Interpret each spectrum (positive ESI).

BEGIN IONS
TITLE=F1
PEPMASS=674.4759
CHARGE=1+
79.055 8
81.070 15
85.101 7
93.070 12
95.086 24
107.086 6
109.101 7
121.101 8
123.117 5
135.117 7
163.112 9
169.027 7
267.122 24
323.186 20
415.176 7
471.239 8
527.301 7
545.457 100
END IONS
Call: Best ion formula, uncertain: C36H69NO8P+. This scan alone may not settle the call. Retention 334 s.
Peak assignments: 545.457 C35H61O4+ | 323.186 C18H27O5+ | 267.122 C14H19O5+ | 169.027 C4H10O5P+ | 163.112 C11H15O+ | 135.117 C10H15+ | 123.117 C9H15+ | 121.101 C9H13+ | 109.101 C8H13+ | 107.086 C8H11+ | 95.086 C7H11+ | 93.070 C7H9+ | 85.101 C6H13+ | 81.070 C6H9+ | 79.055 C6H7+

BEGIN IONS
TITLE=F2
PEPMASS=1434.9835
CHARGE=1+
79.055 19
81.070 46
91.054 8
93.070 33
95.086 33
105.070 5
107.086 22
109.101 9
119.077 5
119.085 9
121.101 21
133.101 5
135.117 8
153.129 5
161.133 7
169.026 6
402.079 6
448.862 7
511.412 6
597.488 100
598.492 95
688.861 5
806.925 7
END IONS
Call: The ion is C80H142NO16P2+. This ion alone may not settle the call. Some main peaks are unassigned, so the spectrum may be mixed. Retention 339 s.

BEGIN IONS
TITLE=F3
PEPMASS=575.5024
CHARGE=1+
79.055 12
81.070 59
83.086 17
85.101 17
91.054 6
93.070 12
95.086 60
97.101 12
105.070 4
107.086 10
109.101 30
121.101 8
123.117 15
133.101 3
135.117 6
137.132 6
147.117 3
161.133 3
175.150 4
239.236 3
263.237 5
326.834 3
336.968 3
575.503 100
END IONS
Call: Best ion formula, uncertain: C37H67O4+. The call may need more than this one scan. Retention 342 s.
Peak assignments: 575.503 C37H67O4+ (precursor) | 263.237 C18H31O+ | 239.236 C16H31O+ | 161.133 C12H17+ | 147.117 C11H15+ | 137.132 C10H17+ | 135.117 C10H15+ | 133.101 C10H13+ | 123.117 C9H15+ | 121.101 C9H13+ | 109.101 C8H13+ | 107.086 C8H11+ | 105.070 C8H9+ | 97.101 C7H13+ | 95.086 C7H11+ | 93.070 C7H9+ | 91.054 C7H7+ | 85.101 C6H13+ | 83.086 C6H11+ | 81.070 C6H9+ | 79.055 C6H7+

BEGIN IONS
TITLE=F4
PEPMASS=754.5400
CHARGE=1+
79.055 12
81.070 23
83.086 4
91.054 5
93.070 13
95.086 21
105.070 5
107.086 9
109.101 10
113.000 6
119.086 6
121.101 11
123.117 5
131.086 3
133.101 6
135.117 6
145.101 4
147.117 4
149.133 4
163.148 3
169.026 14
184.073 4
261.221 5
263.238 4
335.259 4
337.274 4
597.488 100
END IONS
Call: Probably PA 39:5, C42H73O8P, as [M+NH4]+. Retention 342 s.
Peak assignments: 337.274 C21H37O3+ | 263.238 C18H31O+ | 261.221 C18H29O+ | 169.026 C4H10O5P+ | 147.117 C11H15+ | 135.117 C10H15+ | 133.101 C10H13+ | 123.117 C9H15+ | 121.101 C9H13+ | 119.086 C9H11+ | 113.000 CH6O4P+ | 109.101 C8H13+ | 107.086 C8H11+ | 105.070 C8H9+ | 95.086 C7H11+ | 93.070 C7H9+ | 91.054 C7H7+ | 83.086 C6H11+ | 81.070 C6H9+ | 79.055 C6H7+

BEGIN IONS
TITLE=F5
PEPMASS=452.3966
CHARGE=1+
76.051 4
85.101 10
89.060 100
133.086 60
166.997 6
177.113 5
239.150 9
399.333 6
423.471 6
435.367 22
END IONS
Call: [M+NH4]+ of C24H50O6; probably CCCCCCCCCCCCCCOCCOCCOCCOCCOCCO or a near isomer. Retention 342 s.
Peak assignments: 239.150 C10H23O6+ | 85.101 C6H13+
Candidates for C24H50O6 [M+NH4]+, with the chance of each: CCCCCCCCCCCCCCOCCOCCOCCOCCOCCO (72%) | not listed (28%)

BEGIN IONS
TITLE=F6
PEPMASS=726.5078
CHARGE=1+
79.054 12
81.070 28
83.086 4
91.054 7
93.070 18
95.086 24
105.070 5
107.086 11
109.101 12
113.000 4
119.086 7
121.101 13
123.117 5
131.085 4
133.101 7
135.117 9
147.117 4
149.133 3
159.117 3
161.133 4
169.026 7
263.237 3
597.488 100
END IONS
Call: [M+NH4]+ of C40H69O8P; a weak lead is CCC=CCC=CCC=CCCCCCCCC(=O)OC(COC(=O)CCCCCCCC=CCC=CCCCCC)COP(=O)(O)OC or something close to it. Class: Glycerophospholipids. Retention 360 s.
Peak assignments: 169.026 C4H10O5P+ | 135.117 C10H15+ | 133.101 C10H13+ | 123.117 C9H15+ | 121.101 C9H13+ | 119.086 C9H11+ | 109.101 C8H13+ | 107.086 C8H11+ | 105.070 C8H9+ | 95.086 C7H11+ | 93.070 C7H9+ | 91.054 C7H7+ | 83.086 C6H11+ | 81.070 C6H9+ | 79.054 C6H7+
Candidates for C40H69O8P [M+NH4]+, with the chance of each: CCC=CCC=CCC=CCCCCCCCC(=O)OC(COC(=O)CCCCCCCC=CCC=CCCCCC)COP(=O)(O)OC (66%) | CCC=CCC=CCC=CCCCCCCCCCC(=O)OC(COC(=O)CCCCCCCC=CCC=CCCC)COP(=O)(O)OC (4%) | not listed (30%)

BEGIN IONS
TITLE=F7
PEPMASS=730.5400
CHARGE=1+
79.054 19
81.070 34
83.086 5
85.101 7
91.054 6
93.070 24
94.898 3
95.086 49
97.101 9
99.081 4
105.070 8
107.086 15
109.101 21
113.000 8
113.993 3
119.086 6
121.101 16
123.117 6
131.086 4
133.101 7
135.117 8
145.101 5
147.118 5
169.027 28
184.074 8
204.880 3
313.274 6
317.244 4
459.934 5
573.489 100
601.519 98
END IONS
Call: Best ion formula, uncertain: C40H77NO8P+. Retention 363 s.
Peak assignments: 601.519 C39H69O4+ | 573.489 C37H65O4+ | 313.274 C19H37O3+ | 184.074 C5H15NO4P+ | 169.027 C4H10O5P+ | 147.118 C11H15+ | 145.101 C11H13+ | 135.117 C10H15+ | 133.101 C10H13+ | 123.117 C9H15+ | 121.101 C9H13+ | 119.086 C9H11+ | 113.000 CH6O4P+ | 109.101 C8H13+ | 107.086 C8H11+ | 105.070 C8H9+ | 97.101 C7H13+ | 95.086 C7H11+ | 93.070 C7H9+ | 91.054 C7H7+ | 85.101 C6H13+ | 83.086 C6H11+ | 81.070 C6H9+ | 79.054 C6H7+

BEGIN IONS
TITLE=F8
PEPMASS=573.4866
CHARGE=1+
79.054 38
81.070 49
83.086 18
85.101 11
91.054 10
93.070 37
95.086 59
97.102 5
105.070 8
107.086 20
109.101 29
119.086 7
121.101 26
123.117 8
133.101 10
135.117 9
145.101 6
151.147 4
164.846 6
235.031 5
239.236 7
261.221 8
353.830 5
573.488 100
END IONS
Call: Fragments with one fitting formula: 145.101 C11H13+, 135.117 C10H15+, 133.101 C10H13+, 123.117 C9H15+, 121.101 C9H13+, 119.086 C9H11+, 109.101 C8H13+, 107.086 C8H11+, 105.070 C8H9+, 97.102 C7H13+, 95.086 C7H11+, 93.070 C7H9+, 91.054 C7H7+, 85.101 C6H13+, 83.086 C6H11+, 81.070 C6H9+, 79.054 C6H7+. Possible markers: 91.054 (benzyl or tropylium). Tentative formulas, best first: C37H65O4+, score 0.41. Retention 364 s.

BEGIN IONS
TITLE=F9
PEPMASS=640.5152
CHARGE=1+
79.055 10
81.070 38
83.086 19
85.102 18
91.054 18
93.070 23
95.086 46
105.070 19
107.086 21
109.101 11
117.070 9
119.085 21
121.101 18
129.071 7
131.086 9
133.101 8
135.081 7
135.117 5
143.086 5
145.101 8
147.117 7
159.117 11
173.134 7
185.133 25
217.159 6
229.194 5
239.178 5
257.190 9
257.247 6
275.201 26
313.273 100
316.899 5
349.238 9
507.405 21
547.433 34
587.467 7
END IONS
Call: Best ion formula, uncertain: C37H70NO7+. Retention 369 s.
Peak assignments: 587.467 C37H63O5+ loss of 2 H2O + NH3 | 507.405 C31H55O5+ | 349.238 C21H33O4+ | 313.273 C19H37O3+ | 275.201 C18H27O2+ | 257.190 C18H25O+ | 217.159 C15H21O+ | 185.133 C14H17+ | 159.117 C12H15+ | 147.117 C11H15+ | 145.101 C11H13+ | 143.086 C11H11+ | 135.117 C10H15+ | 135.081 C9H11O+ | 133.101 C10H13+ | 131.086 C10H11+ | 129.071 C10H9+ | 121.101 C9H13+ | 119.085 C9H11+ | 117.070 C9H9+ | 109.101 C8H13+ | 107.086 C8H11+ | 105.070 C8H9+ | 95.086 C7H11+ | 93.070 C7H9+ | 91.054 C7H7+ | 85.102 C6H13+ | 83.086 C6H11+ | 81.070 C6H9+ | 79.055 C6H7+

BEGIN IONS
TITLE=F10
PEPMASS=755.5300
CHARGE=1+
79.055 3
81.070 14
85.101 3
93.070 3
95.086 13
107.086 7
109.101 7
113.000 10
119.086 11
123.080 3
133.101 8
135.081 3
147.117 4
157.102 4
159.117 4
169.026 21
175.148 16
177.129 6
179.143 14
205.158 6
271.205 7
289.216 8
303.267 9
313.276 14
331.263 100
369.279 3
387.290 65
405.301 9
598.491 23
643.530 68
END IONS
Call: Fragments with one fitting formula: 133.101 C10H13+, 119.086 C9H11+, 109.101 C8H13+, 107.086 C8H11+, 95.086 C7H11+, 81.070 C6H9+. Retention 371 s.

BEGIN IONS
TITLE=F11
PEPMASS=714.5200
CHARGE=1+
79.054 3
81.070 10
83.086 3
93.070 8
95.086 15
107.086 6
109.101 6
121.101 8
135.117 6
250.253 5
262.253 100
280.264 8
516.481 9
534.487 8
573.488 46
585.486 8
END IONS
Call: Fragments with one fitting formula: 135.117 C10H15+, 121.101 C9H13+, 109.101 C8H13+, 107.086 C8H11+, 95.086 C7H11+, 93.070 C7H9+, 81.070 C6H9+. Retention 376 s.

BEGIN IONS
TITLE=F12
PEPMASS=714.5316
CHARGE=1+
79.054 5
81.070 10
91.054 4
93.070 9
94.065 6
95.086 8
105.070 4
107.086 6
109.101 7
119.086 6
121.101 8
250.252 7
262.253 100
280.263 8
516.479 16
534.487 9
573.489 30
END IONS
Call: Tentative formulas, best first: C43H72NO7+, score 0.81. The first would be C43H71NO7 as [M+H]+. If C43H72NO7+: main product ions: 573.489 C37H65O4+, 534.487 C34H64NO3+, 516.479 C34H62NO2+, 280.263 C18H34NO+, 262.253 C18H32N+, 250.252 C17H32N+, 121.101 C9H13+, 119.086 C9H11+, 109.101 C8H13+, 107.086 C8H11+, 105.070 C8H9+, 95.086 C7H11+, 94.065 C6H8N+, 93.070 C7H9+, 91.054 C7H7+, 81.070 C6H9+, 79.054 C6H7+. Retention 376 s.

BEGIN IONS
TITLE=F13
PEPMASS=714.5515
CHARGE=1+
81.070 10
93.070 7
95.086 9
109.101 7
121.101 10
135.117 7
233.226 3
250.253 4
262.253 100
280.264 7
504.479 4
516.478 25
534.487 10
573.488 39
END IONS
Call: A weak lead: HexCer 34:2;O3, C40H75NO9, [M+H]+. Retention 380 s.
Peak assignments: 573.488 C37H65O4+ | 534.487 C34H64NO3+ | 516.478 C34H62NO2+ | 280.264 C18H34NO+ | 262.253 C18H32N+ | 135.117 C10H15+ | 121.101 C9H13+ | 109.101 C8H13+ | 95.086 C7H11+ | 93.070 C7H9+ | 81.070 C6H9+

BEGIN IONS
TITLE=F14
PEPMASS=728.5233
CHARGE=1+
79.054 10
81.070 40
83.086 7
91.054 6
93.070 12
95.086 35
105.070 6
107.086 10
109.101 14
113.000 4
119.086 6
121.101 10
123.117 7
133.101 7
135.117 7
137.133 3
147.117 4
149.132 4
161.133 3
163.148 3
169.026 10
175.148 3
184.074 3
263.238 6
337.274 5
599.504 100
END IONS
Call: Best ion formula, uncertain: C40H75NO8P+. Class: Glycerophospholipids. Retention 402 s.
Peak assignments: 599.504 C39H67O4+ | 337.274 C21H37O3+ | 263.238 C18H31O+ | 169.026 C4H10O5P+ | 149.132 C11H17+ | 147.117 C11H15+ | 135.117 C10H15+ | 133.101 C10H13+ | 123.117 C9H15+ | 121.101 C9H13+ | 119.086 C9H11+ | 113.000 CH6O4P+ | 109.101 C8H13+ | 107.086 C8H11+ | 105.070 C8H9+ | 95.086 C7H11+ | 93.070 C7H9+ | 91.054 C7H7+ | 83.086 C6H11+ | 81.070 C6H9+ | 79.054 C6H7+

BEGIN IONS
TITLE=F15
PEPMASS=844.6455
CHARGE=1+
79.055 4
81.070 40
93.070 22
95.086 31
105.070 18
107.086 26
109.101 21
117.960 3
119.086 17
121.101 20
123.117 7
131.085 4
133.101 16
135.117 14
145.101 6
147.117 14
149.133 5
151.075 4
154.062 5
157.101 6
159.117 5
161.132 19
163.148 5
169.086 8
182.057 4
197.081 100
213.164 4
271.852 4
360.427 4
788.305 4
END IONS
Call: Fragments with one fitting formula: 163.148 C12H19+, 161.132 C12H17+, 159.117 C12H15+, 157.101 C12H13+, 149.133 C11H17+, 147.117 C11H15+, 145.101 C11H13+, 135.117 C10H15+, 133.101 C10H13+, 123.117 C9H15+, 121.101 C9H13+, 119.086 C9H11+, 109.101 C8H13+, 107.086 C8H11+, 105.070 C8H9+, 95.086 C7H11+, 93.070 C7H9+, 81.070 C6H9+. Retention 404 s.

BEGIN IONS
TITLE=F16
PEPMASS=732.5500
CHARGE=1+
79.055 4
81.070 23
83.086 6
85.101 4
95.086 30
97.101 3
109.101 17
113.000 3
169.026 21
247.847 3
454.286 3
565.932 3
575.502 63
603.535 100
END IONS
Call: Fragments with one fitting formula: 109.101 C8H13+, 95.086 C7H11+, 83.086 C6H11+, 81.070 C6H9+. Retention 404 s.

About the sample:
Source: Cucumis melo
Instrument: Q Exactive
Preparation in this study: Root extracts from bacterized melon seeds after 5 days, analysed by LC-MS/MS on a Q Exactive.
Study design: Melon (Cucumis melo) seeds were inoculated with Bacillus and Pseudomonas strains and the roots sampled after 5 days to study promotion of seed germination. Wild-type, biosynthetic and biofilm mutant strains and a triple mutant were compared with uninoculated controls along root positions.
Setting: root position: extremo
Material: seed root
Treatment: uninoculated control
Time: 5 days
Study: Bacterized roots 3
Keywords: bacterial interactions
